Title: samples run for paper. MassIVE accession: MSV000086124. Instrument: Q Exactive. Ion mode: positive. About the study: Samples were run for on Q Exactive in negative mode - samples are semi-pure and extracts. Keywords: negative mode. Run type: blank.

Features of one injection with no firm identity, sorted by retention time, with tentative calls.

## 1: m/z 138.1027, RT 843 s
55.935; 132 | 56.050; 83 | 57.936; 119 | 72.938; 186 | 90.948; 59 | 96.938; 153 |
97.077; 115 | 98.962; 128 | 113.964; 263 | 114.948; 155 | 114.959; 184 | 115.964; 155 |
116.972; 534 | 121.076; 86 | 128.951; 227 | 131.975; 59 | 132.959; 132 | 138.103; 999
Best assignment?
Tentative composition C7H12N3+. The call may need more than this one scan. Some main peaks are unassigned, so the spectrum may be mixed.

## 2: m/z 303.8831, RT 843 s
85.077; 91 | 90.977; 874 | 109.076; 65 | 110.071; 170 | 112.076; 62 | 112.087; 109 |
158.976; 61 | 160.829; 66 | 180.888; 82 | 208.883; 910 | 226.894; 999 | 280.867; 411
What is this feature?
Likely inorganic or metal-containing ion.

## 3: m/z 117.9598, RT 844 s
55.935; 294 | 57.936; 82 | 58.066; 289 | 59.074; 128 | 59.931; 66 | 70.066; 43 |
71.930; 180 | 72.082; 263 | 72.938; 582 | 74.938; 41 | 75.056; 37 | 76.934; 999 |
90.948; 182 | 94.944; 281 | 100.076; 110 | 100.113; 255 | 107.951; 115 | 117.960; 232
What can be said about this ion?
Likely inorganic or metal-containing ion.

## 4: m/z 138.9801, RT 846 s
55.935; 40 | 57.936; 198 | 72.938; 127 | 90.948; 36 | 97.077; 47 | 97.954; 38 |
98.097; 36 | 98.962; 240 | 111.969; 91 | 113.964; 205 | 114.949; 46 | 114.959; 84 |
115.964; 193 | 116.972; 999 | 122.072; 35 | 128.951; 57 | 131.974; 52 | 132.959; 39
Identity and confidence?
Likely inorganic or metal-containing ion.

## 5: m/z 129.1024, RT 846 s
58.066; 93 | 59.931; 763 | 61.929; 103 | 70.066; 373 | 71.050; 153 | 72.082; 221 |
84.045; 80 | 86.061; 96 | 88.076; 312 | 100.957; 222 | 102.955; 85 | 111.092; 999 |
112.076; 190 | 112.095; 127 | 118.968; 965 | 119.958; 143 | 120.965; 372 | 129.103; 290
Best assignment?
Composition C6H13N2O+; not identified further.

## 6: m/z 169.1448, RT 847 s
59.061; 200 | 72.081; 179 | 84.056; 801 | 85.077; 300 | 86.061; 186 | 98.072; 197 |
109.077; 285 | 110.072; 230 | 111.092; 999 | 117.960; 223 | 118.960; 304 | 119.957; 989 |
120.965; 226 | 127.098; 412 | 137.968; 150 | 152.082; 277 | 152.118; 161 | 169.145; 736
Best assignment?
Ion C8H17N4+, likely [M+H]+ of C8H16N4; structure open.
Assigned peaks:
- 169.145 C8H17N4+ (precursor)
- 152.118 C8H14N3+ loss of NH3
- 127.098 C5H11N4+ loss of C3H6
- 111.092 C6H11N2+ loss of C2H6N2
- 110.072 C5H8N3+ loss of C3H9N
- 109.077 C6H9N2+ loss of C2H8N2
- 98.072 C4H8N3+ loss of C4H9N
- 85.077 C4H9N2+ loss of C4H8N2
- 84.056 C3H6N3+ loss of C5H11N
- 72.081 C4H10N+ loss of C4H7N3
- 59.061 C2H7N2+

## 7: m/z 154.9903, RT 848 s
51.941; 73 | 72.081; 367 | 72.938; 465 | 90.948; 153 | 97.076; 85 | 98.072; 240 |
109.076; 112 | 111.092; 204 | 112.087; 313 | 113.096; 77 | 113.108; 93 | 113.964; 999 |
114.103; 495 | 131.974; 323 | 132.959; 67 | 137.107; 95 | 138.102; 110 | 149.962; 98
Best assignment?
No confident match or formula.

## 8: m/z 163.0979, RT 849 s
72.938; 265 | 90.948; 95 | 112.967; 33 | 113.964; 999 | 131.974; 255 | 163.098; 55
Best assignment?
Composition C8H11N4+; not identified further. This scan alone may not settle the call. Some main peaks are unassigned, so the spectrum may be mixed.

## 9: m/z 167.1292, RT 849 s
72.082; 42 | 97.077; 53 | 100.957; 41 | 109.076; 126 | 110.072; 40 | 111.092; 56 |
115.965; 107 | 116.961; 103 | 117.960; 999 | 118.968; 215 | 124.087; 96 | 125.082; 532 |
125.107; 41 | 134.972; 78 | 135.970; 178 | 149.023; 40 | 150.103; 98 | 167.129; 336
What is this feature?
Ion C8H15N4+, likely [M+H]+ of C8H14N4; structure open. Some main peaks are unassigned, so the spectrum may be mixed.

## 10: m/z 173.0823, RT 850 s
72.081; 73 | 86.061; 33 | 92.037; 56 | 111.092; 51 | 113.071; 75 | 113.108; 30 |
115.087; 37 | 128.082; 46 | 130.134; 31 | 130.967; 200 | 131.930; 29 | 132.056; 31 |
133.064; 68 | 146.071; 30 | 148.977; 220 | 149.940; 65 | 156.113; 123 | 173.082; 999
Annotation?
Neutral losses: HCN to 146.071.

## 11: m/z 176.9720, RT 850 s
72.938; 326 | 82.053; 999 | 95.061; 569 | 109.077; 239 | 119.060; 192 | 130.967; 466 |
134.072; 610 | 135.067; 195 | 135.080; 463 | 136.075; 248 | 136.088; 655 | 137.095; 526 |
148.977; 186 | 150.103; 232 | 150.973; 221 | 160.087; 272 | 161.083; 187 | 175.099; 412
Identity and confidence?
Neutral losses: CO to 148.977, CH2O2 to 130.967.

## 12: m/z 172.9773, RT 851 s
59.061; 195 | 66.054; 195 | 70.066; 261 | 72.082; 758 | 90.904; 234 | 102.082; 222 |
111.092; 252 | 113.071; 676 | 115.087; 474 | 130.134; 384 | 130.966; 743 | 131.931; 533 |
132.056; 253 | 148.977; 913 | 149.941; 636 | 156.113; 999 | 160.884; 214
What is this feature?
Neutral losses: C2H2O to 130.966.

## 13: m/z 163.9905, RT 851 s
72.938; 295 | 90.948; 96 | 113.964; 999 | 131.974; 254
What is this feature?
Likely inorganic or metal-containing ion.

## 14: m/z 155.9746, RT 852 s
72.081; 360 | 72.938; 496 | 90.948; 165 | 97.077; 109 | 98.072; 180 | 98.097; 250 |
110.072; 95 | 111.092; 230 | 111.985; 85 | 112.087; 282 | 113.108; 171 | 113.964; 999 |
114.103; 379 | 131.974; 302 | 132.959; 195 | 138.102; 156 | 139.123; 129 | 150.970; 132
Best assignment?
Neutral losses: C2H2O to 113.964.

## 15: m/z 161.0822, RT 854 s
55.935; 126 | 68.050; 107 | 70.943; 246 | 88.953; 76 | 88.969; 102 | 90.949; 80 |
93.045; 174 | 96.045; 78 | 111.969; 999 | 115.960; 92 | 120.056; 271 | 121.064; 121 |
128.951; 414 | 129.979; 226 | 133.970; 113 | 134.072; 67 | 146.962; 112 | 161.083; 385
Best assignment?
Tentative composition C8H9N4+. This ion alone may not settle the call. Some main peaks are unassigned, so the spectrum may be mixed.

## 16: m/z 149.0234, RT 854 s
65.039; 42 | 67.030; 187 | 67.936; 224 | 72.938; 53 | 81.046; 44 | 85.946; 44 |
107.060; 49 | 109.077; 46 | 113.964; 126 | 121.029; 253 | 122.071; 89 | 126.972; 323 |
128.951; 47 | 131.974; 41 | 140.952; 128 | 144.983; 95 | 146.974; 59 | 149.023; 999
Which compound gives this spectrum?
Tentative composition C8H5O3+.

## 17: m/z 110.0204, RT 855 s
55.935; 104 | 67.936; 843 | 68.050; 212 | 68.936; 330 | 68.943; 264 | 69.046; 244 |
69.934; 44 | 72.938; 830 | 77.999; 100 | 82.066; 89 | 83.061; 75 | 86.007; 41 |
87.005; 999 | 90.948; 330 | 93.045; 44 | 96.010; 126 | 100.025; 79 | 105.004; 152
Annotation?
No confident match or formula.

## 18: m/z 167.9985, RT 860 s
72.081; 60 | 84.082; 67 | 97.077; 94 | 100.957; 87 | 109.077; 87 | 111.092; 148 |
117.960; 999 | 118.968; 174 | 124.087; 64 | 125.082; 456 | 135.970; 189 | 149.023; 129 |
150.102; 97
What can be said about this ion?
No confident match or formula.

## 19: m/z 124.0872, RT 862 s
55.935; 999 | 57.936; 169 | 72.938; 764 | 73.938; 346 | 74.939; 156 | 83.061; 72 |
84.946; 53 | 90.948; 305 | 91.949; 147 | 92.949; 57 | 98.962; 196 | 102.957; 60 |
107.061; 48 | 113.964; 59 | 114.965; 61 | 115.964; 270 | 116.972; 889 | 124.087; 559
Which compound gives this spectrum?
Likely inorganic or metal-containing ion.

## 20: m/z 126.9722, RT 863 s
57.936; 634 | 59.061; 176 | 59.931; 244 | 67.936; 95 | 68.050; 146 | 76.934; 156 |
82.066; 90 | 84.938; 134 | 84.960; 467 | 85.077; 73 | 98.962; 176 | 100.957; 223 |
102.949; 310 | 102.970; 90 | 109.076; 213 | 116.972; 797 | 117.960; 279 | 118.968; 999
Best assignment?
Likely inorganic or metal-containing ion.

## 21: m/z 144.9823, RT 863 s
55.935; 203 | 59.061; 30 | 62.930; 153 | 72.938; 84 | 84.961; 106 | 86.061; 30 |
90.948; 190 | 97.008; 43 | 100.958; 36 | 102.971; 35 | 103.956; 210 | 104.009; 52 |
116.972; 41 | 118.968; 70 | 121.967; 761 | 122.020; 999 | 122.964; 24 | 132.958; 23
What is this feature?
Likely inorganic or metal-containing ion.

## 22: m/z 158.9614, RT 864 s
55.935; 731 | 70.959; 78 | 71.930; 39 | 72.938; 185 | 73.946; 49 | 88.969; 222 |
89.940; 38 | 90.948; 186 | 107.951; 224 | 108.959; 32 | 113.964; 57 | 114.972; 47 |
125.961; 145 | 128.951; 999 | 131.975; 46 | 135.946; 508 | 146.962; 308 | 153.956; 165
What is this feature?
Likely inorganic or metal-containing ion.

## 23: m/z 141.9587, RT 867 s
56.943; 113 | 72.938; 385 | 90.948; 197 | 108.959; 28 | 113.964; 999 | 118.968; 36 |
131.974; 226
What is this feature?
Likely inorganic or metal-containing ion.

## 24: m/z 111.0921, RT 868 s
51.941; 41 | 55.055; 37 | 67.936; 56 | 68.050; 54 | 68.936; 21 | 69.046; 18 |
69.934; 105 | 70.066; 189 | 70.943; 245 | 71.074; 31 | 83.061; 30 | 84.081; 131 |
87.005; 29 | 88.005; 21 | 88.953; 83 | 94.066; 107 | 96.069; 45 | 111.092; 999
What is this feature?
Composition C6H11N2+; not identified further.
Assigned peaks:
- 111.092 C6H11N2+ (precursor)
- 94.066 C6H8N+ loss of NH3
- 84.081 C5H10N+ loss of HCN
- 83.061 C4H7N2+ loss of C2H4
- 70.066 C4H8N+ loss of C2H3N
- 69.046 C3H5N2+ loss of C3H6
- 68.050 C4H6N+ loss of C2H5N
- 55.055 C4H7+ loss of C2H4N2

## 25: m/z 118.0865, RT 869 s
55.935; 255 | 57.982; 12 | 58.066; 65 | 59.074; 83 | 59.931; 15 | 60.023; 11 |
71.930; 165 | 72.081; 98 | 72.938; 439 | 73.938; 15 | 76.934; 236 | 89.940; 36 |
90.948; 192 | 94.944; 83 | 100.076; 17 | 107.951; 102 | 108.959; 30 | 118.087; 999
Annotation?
Tentative composition C5H12NO2+. Some main peaks are unassigned, so the spectrum may be mixed.
